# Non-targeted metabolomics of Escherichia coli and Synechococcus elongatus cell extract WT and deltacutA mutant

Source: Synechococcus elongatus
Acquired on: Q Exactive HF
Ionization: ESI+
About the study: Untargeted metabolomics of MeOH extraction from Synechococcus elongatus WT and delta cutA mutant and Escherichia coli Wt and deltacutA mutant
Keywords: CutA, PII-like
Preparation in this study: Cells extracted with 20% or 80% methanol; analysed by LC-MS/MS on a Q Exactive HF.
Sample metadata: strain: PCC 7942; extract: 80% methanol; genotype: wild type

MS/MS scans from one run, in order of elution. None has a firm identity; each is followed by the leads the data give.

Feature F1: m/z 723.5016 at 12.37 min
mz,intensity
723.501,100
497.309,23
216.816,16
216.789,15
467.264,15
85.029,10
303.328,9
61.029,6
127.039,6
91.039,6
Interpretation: By mass alone: 127.039 C6H7O3+, 91.039 C3H7O3+, 85.029 C4H5O2+. No confident formula. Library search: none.

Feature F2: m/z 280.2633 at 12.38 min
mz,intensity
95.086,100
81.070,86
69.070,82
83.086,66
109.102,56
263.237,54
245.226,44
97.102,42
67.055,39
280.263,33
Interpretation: A weak lead: FA 18:2 amide, C18H33NO, [M+H]+.
Peak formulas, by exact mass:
- 280.263 = C18H34NO+ (precursor)
- 263.237 = C18H31O+ (loss of NH3)
- 245.226 = C18H29+ (loss of H2O + NH3)
- 109.102 = C8H13+
- 97.102 = C7H13+
- 95.086 = C7H11+
- 83.086 = C6H11+
- 81.070 = C6H9+
- 69.070 = C5H9+
- 67.055 = C5H7+

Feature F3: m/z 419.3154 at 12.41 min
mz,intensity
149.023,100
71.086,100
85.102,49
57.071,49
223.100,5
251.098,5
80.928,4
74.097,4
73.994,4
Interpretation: Tentative formulas, best first: C26H43O4+, score 0.84. The first would be C26H42O4 as [M+H]+. Under C26H43O4+: peaks explained: 149.023 C8H5O3+, 85.102 C6H13+, 71.086 C5H11+, 57.071 C4H9+. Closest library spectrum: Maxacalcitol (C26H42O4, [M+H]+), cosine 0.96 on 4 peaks; too weak to name it.

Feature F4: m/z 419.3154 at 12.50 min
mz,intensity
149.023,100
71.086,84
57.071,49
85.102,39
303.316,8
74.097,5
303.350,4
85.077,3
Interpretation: By mass alone: 149.023 C8H5O3+, 85.102 C6H13+, 74.097 C4H12N+, 71.086 C5H11+. Commonly read as 149.023 (phthalate), though other structures fit. No confident formula. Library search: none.

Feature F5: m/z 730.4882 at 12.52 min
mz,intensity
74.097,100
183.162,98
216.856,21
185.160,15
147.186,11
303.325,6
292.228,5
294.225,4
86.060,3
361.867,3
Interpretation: By mass alone: 74.097 C4H12N+. Tentative formulas, best first: C42H68NO9+, score 0.44. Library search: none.

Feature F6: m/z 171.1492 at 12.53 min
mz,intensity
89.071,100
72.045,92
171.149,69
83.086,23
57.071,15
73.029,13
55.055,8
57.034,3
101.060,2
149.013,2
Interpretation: Likely 3-Cyclohexyl-1,1-dimethylurea, CN(C)C(=O)NC1CCCCC1 (C9H18N2O, [M+H]+).
Candidates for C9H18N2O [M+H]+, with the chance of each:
- 3-Cyclohexyl-1,1-dimethylurea, CN(C)C(=O)NC1CCCCC1 0.73
- other 0.27
Peak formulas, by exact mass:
- 171.149 = C9H19N2O+ (precursor)
- 89.071 = C3H9N2O+ (loss of C6H10)
- 83.086 = C6H11+ (*C1CCCCC1)
- 72.045 = C3H6NO+ (loss of C6H13N)
- 57.071 = C4H9+
- 55.055 = C4H7+

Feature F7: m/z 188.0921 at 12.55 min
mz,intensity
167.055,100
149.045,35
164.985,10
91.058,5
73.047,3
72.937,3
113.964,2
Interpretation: Likely siloxane background ion.

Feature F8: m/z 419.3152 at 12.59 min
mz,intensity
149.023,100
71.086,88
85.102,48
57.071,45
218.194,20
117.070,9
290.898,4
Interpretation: Tentative formulas, best first: C26H43O4+, score 0.89. The first would be C26H42O4 as [M+H]+. Under C26H43O4+: fragment formulas: 149.023 C8H5O3+, 117.070 C9H9+, 85.102 C6H13+, 71.086 C5H11+, 57.071 C4H9+. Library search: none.

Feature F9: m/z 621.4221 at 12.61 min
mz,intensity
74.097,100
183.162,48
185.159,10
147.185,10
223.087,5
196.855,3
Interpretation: By mass alone: 74.097 C4H12N+. Tentative formulas, best first: C33H57N4O7+, score 0.09. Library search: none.

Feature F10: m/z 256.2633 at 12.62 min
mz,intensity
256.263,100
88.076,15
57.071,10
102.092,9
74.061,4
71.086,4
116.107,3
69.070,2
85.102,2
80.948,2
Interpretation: Likely Palmitamide, CCCCCCCCCCCCCCCC(N)=O or a close isomer (C16H33NO, [M+H]+).
Candidates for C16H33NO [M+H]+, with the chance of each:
- Palmitamide, CCCCCCCCCCCCCCCC(N)=O 0.87
- other 0.13
Peak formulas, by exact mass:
- 256.263 = C16H34NO+ (precursor)
- 116.107 = C6H14NO+
- 102.092 = C5H12NO+
- 88.076 = C4H10NO+
- 85.102 = C6H13+
- 74.061 = C3H8NO+
- 71.086 = C5H11+
- 69.070 = C5H9+
- 57.071 = C4H9+

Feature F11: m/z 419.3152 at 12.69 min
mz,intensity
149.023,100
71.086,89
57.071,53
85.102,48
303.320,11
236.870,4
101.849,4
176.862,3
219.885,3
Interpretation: By mass alone: 149.023 C8H5O3+, 85.102 C6H13+, 71.086 C5H11+. Commonly read as 149.023 (phthalate), though other structures fit. No confident formula. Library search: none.

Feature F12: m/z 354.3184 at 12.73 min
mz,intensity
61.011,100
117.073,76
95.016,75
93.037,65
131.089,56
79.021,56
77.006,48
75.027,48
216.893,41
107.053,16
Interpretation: No confident formula. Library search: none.

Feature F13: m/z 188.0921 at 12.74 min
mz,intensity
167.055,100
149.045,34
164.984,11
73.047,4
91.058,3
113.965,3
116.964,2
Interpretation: Likely siloxane background ion.

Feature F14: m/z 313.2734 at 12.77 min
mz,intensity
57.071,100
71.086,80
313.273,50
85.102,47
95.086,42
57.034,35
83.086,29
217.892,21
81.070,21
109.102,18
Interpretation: Likely the lipid MG 16:0 (C19H38O4, [M+H-H2O]+).
Peak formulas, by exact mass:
- 313.273 = C19H37O3+ (precursor)
- 109.102 = C8H13+
- 95.086 = C7H11+
- 85.102 = C6H13+
- 83.086 = C6H11+
- 81.070 = C6H9+
- 71.086 = C5H11+
- 57.071 = C4H9+
- 57.034 = C3H5O+

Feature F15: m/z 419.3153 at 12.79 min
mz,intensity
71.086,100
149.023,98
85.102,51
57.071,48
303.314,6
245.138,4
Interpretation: Tentative formulas, best first: C26H43O4+, score 0.86. The first would be C26H42O4 as [M+H]+. Under C26H43O4+: main product ions: 149.023 C8H5O3+, 85.102 C6H13+, 71.086 C5H11+, 57.071 C4H9+. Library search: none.

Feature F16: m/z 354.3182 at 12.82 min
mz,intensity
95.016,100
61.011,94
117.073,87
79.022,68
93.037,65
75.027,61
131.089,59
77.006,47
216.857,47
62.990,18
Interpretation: No confident formula. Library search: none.

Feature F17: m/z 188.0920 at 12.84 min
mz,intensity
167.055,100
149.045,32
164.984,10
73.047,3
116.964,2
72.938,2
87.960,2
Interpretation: Likely siloxane background ion.

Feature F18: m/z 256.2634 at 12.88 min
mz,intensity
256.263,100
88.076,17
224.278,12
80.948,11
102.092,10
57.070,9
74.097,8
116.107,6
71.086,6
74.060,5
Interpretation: Likely Palmitamide, CCCCCCCCCCCCCCCC(N)=O or a close isomer (C16H33NO, [M+H]+).
Candidates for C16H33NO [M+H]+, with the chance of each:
- Palmitamide, CCCCCCCCCCCCCCCC(N)=O 0.83
- other 0.17
Peak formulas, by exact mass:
- 256.263 = C16H34NO+ (precursor)
- 116.107 = C6H14NO+
- 102.092 = C5H12NO+
- 88.076 = C4H10NO+
- 74.097 = C4H12N+
- 74.060 = C3H8NO+
- 71.086 = C5H11+
- 57.070 = C4H9+

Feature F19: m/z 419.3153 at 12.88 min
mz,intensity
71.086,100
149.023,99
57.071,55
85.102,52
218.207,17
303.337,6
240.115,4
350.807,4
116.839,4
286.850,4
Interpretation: By mass alone: 85.102 C6H13+, 71.086 C5H11+. No confident formula. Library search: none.

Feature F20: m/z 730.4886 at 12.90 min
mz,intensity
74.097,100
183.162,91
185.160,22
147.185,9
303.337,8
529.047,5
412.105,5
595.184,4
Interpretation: By mass alone: 74.097 C4H12N+. Tentative formulas, best first: C42H68NO9+, score 0.38. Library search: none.

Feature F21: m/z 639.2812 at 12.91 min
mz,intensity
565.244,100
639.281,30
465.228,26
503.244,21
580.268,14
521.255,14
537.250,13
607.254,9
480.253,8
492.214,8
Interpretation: Best ion formula, uncertain: C36H39N4O7+.

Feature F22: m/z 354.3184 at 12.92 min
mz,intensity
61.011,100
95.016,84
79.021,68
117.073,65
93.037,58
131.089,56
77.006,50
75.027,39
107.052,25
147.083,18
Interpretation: No confident formula. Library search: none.

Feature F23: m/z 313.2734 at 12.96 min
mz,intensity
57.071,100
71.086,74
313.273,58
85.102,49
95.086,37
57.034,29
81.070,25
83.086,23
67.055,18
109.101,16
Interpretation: Likely the lipid MG 16:0 (C19H38O4, [M+H-H2O]+).
Peak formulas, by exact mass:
- 313.273 = C19H37O3+ (precursor)
- 109.101 = C8H13+
- 95.086 = C7H11+
- 85.102 = C6H13+
- 83.086 = C6H11+
- 81.070 = C6H9+
- 71.086 = C5H11+
- 67.055 = C5H7+
- 57.071 = C4H9+
- 57.034 = C3H5O+

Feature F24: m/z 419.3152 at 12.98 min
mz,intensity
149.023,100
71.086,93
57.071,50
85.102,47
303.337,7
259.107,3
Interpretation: By mass alone: 149.023 C8H5O3+, 85.102 C6H13+, 71.086 C5H11+. Commonly read as 149.023 (phthalate), though other structures fit. No confident formula. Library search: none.

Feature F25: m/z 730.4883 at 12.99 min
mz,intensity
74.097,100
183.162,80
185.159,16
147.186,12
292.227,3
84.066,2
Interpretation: By mass alone: 74.097 C4H12N+. Tentative formulas, best first: C42H68NO9+, score 0.51. The first would be C42H67NO9 as [M+H]+. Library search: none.

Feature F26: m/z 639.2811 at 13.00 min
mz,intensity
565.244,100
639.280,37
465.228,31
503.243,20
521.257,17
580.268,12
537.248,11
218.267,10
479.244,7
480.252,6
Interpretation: Best ion formula, uncertain: C36H39N4O7+.

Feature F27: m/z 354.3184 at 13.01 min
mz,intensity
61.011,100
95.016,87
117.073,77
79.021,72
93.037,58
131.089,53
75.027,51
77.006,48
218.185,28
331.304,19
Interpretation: No confident formula. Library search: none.

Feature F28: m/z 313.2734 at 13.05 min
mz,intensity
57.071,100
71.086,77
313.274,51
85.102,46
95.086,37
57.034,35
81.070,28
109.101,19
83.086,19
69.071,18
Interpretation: Likely the lipid MG 16:0 (C19H38O4, [M+H-H2O]+).
Peak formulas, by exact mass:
- 313.274 = C19H37O3+ (precursor)
- 109.101 = C8H13+
- 95.086 = C7H11+
- 85.102 = C6H13+
- 83.086 = C6H11+
- 81.070 = C6H9+
- 71.086 = C5H11+
- 69.071 = C5H9+
- 57.071 = C4H9+
- 57.034 = C3H5O+

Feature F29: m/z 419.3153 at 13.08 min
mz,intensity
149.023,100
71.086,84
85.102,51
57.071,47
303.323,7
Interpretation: Tentative formulas, best first: C26H43O4+, score 0.80. The first would be C26H42O4 as [M+H]+. Under C26H43O4+: peaks explained: 149.023 C8H5O3+, 85.102 C6H13+, 71.086 C5H11+, 57.071 C4H9+. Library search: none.

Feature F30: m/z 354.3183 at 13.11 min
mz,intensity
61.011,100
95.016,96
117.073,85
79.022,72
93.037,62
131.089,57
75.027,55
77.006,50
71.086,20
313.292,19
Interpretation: By mass alone: 71.086 C5H11+. No confident formula. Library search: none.
